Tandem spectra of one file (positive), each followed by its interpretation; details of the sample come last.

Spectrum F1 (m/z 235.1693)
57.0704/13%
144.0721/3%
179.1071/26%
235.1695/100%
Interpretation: [M+H]+ of C15H22O2; a weak lead is 3,5-Ditert-butyl-4-hydroxybenzaldehyde, CC(C)(C)c1cc(C=O)cc(C(C)(C)C)c1O or something close to it. Retention 377 s.
Possible structures for C15H22O2 [M+H]+ (probability): 3,5-Ditert-butyl-4-hydroxybenzaldehyde, CC(C)(C)c1cc(C=O)cc(C(C)(C)C)c1O, p=0.49; 3,5-Di-tert-butylsalicylaldehyde, CC(C)(C)c1cc(C=O)c(O)c(C(C)(C)C)c1, p=0.14; 6-tert-butyl-2,2,4-trimethyl-3H-1-benzofuran-5-ol, Cc1c(O)c(C(C)(C)C)cc2c1CC(C)(C)O2, p=0.04; other, p=0.33
Peaks: 235.1695 C15H23O2+ (precursor); 179.1071 C11H15O2+ (C4H8 lost); 57.0704 C4H9+ (C11H14O2 lost)

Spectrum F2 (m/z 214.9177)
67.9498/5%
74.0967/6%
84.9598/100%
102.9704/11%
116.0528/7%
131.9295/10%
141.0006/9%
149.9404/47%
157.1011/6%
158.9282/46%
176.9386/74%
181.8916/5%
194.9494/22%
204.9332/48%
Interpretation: Likely inorganic or metal-containing ion. Retention 380 s.

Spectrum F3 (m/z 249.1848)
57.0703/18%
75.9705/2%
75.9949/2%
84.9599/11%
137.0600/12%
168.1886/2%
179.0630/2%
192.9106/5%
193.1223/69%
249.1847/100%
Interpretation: [M+H]+ of C16H24O2, probably 3',5'-Bis(tert-butyl)-4'-hydroxyacetophenone, CC(=O)c1cc(C(C)(C)C)c(O)c(C(C)(C)C)c1. Retention 381 s.
Possible structures for C16H24O2 [M+H]+ (probability): 3',5'-Bis(tert-butyl)-4'-hydroxyacetophenone, CC(=O)c1cc(C(C)(C)C)c(O)c(C(C)(C)C)c1, p=0.75; 1-(3,5-ditert-butyl-2-hydroxyphenyl)ethanone, CC(=O)c1cc(C(C)(C)C)cc(C(C)(C)C)c1O, p=0.03; 7-tert-butyl-2,2,8-trimethyl-3,4-dihydrochromen-6-ol, Cc1c2c(cc(O)c1C(C)(C)C)CCC(C)(C)O2, p=0.03; other, p=0.19
Peaks: 249.1847 C16H25O2+ (precursor); 193.1223 C12H17O2+ (C4H8 lost); 137.0600 C8H9O2+ (C8H16 lost); 57.0703 C4H9+ (C12H16O2 lost)

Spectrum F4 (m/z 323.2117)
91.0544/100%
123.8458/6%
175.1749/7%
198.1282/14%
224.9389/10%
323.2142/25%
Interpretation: C21H27N2O+; most likely C21H26N2O as [M+H]+. No structure assigned. Retention 381 s.
Possible structures for C21H26N2O [M+H]+ (probability): CCC(=O)N(c1ccccc1)C1CCN(Cc2ccccc2)CC1, p=0.35; other, p=0.65
Peaks: 323.2142 C21H27N2O+ (precursor); 198.1282 C14H16N+ (C7H11NO lost); 91.0544 C7H7+

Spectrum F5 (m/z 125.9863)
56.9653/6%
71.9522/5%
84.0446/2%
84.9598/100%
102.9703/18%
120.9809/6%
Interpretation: Reads as calcium adduct ion (CaC3H4NO2+). Retention 382 s.

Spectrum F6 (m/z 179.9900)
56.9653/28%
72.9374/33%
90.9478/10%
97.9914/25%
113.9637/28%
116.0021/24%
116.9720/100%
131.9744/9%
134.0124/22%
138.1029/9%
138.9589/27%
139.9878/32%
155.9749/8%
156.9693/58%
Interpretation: Likely inorganic or metal-containing ion. Retention 388 s.

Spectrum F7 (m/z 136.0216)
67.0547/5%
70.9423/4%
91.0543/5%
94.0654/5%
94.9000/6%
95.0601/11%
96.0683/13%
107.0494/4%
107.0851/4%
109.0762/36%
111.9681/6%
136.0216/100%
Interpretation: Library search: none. No confident formula. Retention 388 s.

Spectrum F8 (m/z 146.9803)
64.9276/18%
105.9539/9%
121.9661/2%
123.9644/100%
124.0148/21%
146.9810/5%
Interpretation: Likely inorganic or metal-containing ion. A better scan would help confirm this. Retention 389 s.

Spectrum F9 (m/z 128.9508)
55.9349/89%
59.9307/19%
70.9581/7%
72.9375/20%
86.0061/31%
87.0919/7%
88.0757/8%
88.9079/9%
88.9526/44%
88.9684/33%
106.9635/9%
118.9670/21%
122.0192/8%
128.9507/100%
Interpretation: Likely inorganic or metal-containing ion. Retention 389 s.

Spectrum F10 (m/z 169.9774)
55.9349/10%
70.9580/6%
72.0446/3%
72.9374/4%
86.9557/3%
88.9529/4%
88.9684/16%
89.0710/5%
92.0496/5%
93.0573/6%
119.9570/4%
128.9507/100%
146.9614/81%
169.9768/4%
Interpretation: Likely inorganic or metal-containing ion. Retention 390 s.

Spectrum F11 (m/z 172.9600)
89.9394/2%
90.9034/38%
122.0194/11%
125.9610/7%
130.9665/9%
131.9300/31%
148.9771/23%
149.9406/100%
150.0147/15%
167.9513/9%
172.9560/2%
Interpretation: Likely inorganic or metal-containing ion. Retention 393 s.

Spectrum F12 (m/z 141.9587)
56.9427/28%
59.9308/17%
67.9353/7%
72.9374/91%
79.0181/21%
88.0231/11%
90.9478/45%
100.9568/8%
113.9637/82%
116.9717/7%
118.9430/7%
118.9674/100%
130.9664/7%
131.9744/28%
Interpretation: Likely inorganic or metal-containing ion. Retention 394 s.

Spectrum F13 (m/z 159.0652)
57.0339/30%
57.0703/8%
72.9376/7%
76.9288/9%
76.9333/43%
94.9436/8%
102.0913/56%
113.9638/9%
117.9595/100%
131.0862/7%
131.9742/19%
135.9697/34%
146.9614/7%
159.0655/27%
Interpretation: Tentative composition C7H11O4+. A better scan would help confirm this. Retention 396 s.

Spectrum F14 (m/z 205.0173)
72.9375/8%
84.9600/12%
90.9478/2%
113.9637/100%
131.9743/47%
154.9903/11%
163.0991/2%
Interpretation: Likely inorganic or metal-containing ion. Retention 398 s.

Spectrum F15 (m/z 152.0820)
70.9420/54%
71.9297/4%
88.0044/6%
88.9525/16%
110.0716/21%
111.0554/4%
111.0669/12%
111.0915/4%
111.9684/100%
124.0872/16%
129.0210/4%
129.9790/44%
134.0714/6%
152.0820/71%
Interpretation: Tentative composition C7H10N3O+. This spectrum alone may not be enough to confirm it. Much of the strong signal is not assigned to this ion. Retention 399 s.

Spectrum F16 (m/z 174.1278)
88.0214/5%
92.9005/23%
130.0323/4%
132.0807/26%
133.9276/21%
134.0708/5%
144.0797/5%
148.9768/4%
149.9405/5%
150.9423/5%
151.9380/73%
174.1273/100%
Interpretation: Tentative composition C12H16N+. Retention 400 s.

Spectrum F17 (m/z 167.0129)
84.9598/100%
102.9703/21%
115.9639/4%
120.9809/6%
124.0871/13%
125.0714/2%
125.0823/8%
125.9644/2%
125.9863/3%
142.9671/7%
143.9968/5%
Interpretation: Reads as calcium adduct ion (CaC5H7N2O2+). Retention 400 s.

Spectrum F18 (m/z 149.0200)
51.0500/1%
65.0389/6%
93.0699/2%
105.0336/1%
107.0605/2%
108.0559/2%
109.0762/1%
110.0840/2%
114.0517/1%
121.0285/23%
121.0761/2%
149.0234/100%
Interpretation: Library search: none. No confident formula. By mass alone: 65.0389 C5H5+. Retention 401 s.

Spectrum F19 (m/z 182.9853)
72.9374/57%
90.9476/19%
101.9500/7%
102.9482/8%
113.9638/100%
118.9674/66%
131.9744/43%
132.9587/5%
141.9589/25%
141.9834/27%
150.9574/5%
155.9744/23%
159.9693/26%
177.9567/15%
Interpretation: Likely inorganic or metal-containing ion. Retention 402 s.

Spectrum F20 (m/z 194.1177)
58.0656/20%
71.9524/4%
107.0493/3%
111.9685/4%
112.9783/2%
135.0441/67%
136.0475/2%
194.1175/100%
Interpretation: [M]+ of C11H16NO2; best candidate, uncertain: (4-carboxyphenyl)methyl-trimethylazanium, C[N+](C)(C)Cc1ccc(C(=O)O)cc1. Retention 402 s.
Possible structures for C11H16NO2 [M]+ (probability): (4-carboxyphenyl)methyl-trimethylazanium, C[N+](C)(C)Cc1ccc(C(=O)O)cc1, p=0.57; (3-carboxyphenyl)methyl-trimethylazanium, C[N+](C)(C)Cc1cccc(C(=O)O)c1, p=0.06; other, p=0.37
Peaks: 194.1175 C11H16NO2+ (precursor); 135.0441 C8H7O2+ (C3H9N lost); 107.0493 C7H7O+ (C4H9NO lost); 58.0656 C3H8N+ (C8H8O2 lost)

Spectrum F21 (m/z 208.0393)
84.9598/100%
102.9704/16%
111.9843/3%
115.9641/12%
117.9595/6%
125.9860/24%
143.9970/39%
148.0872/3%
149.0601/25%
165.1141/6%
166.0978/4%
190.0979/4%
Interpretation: Likely inorganic or metal-containing ion. Retention 403 s.

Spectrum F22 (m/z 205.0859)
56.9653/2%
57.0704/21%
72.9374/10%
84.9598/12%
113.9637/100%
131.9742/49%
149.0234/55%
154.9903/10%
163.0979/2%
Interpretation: Ion formula C12H13O3+; adduct and structure open. Much of the strong signal is not assigned to this ion. Retention 403 s.

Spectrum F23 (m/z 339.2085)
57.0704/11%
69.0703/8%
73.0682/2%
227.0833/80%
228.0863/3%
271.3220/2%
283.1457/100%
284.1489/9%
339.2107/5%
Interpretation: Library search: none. Formula candidates: C19H32O3P+, score 0.19; C20H32ClO2+, score 0.09. Losses from the precursor: C4H8 to 283.1457. By mass alone: 69.0703 C5H9+, 57.0704 C4H9+. Retention 405 s.

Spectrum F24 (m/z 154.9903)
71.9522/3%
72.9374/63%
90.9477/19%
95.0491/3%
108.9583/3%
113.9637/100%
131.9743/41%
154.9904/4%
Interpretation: Likely inorganic or metal-containing ion. Retention 406 s.

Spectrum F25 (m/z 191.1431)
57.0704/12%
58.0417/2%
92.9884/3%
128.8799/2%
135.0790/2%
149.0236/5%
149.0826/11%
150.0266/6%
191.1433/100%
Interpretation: Tentative composition C13H19O+. Retention 407 s.

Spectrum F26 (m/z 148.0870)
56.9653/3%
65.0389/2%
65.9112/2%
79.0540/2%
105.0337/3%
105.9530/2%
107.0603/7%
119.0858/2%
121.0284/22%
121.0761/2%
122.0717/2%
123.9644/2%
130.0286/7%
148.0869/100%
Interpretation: Ion formula C8H10N3+; adduct and structure open. A better scan would help confirm this. Retention 410 s.

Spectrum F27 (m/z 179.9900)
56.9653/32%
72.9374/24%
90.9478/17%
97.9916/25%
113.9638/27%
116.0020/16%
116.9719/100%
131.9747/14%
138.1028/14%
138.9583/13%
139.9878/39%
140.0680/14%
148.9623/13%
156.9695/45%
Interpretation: Likely inorganic or metal-containing ion. Retention 419 s.

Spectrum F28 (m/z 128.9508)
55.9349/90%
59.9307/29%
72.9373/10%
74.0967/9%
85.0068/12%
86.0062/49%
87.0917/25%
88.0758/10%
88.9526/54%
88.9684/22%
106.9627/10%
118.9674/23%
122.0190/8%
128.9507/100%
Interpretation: Likely inorganic or metal-containing ion. Retention 420 s.

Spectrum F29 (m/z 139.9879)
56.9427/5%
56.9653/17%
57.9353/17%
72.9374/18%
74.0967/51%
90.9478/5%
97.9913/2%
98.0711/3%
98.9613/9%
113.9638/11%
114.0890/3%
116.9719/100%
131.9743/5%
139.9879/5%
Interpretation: Likely inorganic or metal-containing ion. Retention 424 s.

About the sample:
Instrument: Q Exactive
Run type: blank
Project: SEED - Saliva Dataset
MassIVE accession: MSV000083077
